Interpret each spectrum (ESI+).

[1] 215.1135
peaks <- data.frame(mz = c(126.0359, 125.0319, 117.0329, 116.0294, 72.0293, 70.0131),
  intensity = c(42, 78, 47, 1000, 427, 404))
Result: Likely inorganic or metal-containing ion. A better scan would help confirm this. Eluted at 0.4 min.

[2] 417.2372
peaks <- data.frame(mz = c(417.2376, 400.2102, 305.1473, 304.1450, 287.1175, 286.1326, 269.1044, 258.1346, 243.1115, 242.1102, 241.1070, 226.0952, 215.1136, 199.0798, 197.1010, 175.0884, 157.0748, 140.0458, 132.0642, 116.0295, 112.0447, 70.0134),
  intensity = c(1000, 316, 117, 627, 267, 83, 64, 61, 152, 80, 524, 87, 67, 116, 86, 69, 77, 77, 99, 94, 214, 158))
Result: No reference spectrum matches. No formula scored well. Neutral losses: NH3 to 400.2102. Fragments with one fitting formula: 132.0642 C5H10NO3+. Eluted at 0.5 min.

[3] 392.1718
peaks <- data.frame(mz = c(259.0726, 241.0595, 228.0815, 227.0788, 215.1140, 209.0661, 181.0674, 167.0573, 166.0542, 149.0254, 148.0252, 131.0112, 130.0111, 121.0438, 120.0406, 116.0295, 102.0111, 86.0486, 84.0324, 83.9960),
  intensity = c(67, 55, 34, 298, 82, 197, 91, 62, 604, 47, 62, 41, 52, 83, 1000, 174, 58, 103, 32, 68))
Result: Tentative composition C20H26NO7+. Eluted at 0.6 min.
Peak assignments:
- 209.0661 = C7H13O7+
- 148.0252 = C4H6NO5+

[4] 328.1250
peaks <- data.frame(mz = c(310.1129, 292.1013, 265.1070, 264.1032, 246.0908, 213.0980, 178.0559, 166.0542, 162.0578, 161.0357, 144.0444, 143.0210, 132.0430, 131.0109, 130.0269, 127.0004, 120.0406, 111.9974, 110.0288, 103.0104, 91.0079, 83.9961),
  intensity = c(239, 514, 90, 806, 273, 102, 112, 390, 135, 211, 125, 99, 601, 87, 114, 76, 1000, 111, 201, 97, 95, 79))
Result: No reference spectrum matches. No formula scored well. Neutral losses: H2O to 310.1129, 2 H2O to 292.1013. Eluted at 0.6 min.

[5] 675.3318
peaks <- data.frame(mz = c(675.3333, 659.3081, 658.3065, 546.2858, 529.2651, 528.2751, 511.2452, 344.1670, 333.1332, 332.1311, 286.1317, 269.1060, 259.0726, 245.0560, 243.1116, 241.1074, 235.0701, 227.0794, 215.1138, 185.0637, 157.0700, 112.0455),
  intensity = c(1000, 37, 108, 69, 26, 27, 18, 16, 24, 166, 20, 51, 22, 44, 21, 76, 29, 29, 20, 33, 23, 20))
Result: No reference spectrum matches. No formula scored well. Neutral losses: NH3 to 658.3065, C5H7NO3 to 546.2858. Eluted at 0.9 min.

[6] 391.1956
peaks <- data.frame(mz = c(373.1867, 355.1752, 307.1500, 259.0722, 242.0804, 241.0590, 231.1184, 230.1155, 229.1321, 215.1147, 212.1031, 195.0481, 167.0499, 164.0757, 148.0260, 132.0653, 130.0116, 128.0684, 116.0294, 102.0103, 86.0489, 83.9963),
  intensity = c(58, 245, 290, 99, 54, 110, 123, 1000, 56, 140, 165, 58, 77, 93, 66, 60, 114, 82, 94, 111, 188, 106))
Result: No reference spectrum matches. No formula scored well. Neutral losses: 2 H2O to 355.1752. Fragments with one fitting formula: 132.0653 C5H10NO3+. Eluted at 1.3 min.

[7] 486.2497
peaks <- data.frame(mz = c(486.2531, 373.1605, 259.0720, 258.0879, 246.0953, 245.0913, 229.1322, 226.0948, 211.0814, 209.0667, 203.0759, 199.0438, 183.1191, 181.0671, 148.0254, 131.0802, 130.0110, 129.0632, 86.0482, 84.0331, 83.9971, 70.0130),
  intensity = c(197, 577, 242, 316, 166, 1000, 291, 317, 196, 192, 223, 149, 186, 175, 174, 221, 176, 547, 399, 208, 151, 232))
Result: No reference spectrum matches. No formula scored well. Fragments with one fitting formula: 131.0802 C5H11N2O2+. Eluted at 1.4 min.

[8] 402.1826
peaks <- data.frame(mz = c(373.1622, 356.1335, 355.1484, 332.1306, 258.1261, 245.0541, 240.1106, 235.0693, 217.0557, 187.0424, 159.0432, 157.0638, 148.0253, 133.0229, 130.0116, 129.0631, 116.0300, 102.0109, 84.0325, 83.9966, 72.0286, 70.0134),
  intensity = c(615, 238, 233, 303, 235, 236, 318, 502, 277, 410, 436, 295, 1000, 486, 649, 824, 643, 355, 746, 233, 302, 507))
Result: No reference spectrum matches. No formula scored well. Eluted at 1.4 min.

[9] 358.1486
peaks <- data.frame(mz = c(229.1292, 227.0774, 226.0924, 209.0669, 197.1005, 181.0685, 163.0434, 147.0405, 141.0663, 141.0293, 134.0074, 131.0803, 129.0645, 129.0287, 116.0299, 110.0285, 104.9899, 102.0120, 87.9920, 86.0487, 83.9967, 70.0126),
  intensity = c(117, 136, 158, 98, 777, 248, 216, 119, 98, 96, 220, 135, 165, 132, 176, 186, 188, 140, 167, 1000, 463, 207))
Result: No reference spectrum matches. No formula scored well. Fragments with one fitting formula: 131.0803 C5H11N2O2+. Eluted at 1.7 min.

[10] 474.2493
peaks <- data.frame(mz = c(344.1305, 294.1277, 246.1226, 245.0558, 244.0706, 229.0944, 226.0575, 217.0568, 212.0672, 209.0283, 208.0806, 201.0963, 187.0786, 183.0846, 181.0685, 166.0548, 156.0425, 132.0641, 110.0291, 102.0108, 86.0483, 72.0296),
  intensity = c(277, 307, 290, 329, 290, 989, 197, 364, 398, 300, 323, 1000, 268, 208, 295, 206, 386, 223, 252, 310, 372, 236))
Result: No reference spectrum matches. No formula scored well. Fragments with one fitting formula: 132.0641 C5H10NO3+. Eluted at 2.0 min.

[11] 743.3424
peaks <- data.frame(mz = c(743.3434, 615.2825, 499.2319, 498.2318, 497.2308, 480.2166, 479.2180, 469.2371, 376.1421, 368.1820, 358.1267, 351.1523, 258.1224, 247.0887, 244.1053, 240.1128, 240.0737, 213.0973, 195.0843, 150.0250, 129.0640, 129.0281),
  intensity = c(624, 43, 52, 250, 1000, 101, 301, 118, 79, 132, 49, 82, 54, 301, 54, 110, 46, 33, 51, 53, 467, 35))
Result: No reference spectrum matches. No formula scored well. Eluted at 2.0 min.

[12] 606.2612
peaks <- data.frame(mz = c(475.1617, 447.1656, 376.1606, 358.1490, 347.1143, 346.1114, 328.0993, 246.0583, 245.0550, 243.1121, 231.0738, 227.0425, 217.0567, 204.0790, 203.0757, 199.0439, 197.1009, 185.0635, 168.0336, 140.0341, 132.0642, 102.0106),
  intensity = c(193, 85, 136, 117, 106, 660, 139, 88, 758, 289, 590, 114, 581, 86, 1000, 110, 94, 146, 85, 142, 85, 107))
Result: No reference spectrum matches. No formula scored well. Fragments with one fitting formula: 140.0341 C6H6NO3+, 132.0642 C5H10NO3+. Eluted at 2.2 min.

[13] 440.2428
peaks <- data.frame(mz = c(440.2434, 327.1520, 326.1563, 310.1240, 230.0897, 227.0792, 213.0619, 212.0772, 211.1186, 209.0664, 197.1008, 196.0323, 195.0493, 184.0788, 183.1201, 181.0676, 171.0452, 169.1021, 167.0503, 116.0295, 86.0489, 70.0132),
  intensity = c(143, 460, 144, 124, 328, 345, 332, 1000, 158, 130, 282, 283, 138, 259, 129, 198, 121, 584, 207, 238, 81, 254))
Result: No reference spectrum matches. Formula candidates: C18H38N3O7S+ (95% of fragment height). Fragments with one fitting formula: 169.1021 C13H13+. Eluted at 2.4 min.

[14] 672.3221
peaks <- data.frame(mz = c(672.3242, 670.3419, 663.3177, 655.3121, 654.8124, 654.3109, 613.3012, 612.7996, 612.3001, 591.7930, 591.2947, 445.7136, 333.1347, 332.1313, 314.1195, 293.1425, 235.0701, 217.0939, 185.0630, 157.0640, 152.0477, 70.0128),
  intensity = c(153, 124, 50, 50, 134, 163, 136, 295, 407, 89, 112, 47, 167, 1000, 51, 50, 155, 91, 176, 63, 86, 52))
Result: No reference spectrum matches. No formula scored well. Neutral losses: H2O to 654.3109, C2H4O2 to 612.3001. Eluted at 2.5 min.

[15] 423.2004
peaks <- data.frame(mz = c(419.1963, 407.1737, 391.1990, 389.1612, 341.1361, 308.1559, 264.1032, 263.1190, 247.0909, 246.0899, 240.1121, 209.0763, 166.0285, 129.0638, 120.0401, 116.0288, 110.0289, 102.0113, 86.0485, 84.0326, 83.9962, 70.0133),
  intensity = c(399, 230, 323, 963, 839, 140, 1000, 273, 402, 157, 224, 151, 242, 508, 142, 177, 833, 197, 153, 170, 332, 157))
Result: Tentative composition C17H31N2O10+. The call may need more than this one scan. Eluted at 2.5 min.

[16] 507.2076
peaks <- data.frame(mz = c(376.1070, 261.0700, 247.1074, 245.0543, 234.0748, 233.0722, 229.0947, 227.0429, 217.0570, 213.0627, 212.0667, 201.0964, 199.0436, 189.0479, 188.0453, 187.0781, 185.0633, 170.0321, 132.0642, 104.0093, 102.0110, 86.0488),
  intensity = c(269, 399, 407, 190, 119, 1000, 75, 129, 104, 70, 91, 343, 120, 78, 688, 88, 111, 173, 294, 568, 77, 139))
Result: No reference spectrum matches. No formula scored well. Fragments with one fitting formula: 132.0642 C5H10NO3+. Eluted at 2.6 min.

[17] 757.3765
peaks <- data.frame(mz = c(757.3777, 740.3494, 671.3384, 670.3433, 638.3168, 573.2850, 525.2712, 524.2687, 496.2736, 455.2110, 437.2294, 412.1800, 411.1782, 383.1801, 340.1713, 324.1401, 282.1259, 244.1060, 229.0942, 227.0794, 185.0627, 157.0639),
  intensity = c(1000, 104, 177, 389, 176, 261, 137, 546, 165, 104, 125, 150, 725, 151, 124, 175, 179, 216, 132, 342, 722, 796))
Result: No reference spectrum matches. No formula scored well. Neutral losses: NH3 to 740.3494. Eluted at 2.6 min.

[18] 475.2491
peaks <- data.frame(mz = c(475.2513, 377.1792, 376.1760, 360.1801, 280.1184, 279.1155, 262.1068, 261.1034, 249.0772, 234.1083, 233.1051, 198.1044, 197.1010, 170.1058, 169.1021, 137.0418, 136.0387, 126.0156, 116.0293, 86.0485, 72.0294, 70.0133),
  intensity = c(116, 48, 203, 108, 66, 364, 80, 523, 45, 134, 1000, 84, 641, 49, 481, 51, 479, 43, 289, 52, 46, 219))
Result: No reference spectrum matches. Formula candidates: C22H39N2O7S+ (92% of fragment height). Fragments with one fitting formula: 169.1021 C13H13+. Eluted at 2.7 min.

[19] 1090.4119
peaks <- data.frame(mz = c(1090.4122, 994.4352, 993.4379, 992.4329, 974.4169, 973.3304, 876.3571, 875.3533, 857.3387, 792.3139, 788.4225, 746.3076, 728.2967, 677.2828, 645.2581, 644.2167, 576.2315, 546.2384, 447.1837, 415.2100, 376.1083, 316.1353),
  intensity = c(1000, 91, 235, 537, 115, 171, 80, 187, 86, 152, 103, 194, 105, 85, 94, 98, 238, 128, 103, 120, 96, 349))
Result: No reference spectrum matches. No formula scored well. Neutral losses: H3PO4 to 992.4329. Eluted at 2.7 min.

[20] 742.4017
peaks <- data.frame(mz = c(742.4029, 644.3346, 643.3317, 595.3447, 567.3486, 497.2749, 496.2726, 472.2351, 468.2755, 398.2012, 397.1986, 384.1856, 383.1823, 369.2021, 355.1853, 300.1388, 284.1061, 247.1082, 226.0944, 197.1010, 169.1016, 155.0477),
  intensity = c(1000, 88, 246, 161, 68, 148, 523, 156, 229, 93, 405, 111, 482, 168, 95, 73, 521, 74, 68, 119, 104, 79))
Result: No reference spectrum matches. Formula candidates: C37H60NO14+ (97% of fragment height). Fragments with one fitting formula: 169.1016 C13H13+. Eluted at 2.8 min.

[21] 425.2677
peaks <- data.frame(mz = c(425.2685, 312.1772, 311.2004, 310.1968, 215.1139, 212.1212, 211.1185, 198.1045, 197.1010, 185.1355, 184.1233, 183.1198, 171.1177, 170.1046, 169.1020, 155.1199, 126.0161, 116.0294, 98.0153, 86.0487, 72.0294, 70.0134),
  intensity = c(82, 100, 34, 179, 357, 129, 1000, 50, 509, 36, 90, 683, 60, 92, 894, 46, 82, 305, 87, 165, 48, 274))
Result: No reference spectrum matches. No formula scored well. Fragments with one fitting formula: 171.1177 C13H15+, 169.1020 C13H13+. Eluted at 2.9 min.

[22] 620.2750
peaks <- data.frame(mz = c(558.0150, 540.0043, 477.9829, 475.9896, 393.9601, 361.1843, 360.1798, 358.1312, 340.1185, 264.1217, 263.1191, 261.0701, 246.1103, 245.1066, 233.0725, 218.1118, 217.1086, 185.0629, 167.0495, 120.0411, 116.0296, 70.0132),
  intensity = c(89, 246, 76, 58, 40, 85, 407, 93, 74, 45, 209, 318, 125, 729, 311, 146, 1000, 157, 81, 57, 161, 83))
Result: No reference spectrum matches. Formula candidates: C28H46NO12S+ (81% of fragment height). Eluted at 3.1 min.

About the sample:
Source: Xenorhabdus hominickii
MS platform: impact HD
Preparation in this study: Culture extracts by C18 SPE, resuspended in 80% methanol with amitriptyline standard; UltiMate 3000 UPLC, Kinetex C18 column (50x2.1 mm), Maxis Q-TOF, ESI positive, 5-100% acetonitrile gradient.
Extract: water
Medium: DSMZ medium 535
Strain: DSM 17903
Setting: growth temperature 28 C
Title: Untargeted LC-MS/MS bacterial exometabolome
